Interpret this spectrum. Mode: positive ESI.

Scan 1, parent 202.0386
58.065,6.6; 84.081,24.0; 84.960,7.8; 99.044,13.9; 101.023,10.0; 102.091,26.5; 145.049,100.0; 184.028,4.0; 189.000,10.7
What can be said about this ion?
No formula scored well. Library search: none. It comes off at 222 s.

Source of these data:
Species: Mus musculus
Mass spectrometer: Q Exactive HF
This injection: material: pancreatic islets
Dataset: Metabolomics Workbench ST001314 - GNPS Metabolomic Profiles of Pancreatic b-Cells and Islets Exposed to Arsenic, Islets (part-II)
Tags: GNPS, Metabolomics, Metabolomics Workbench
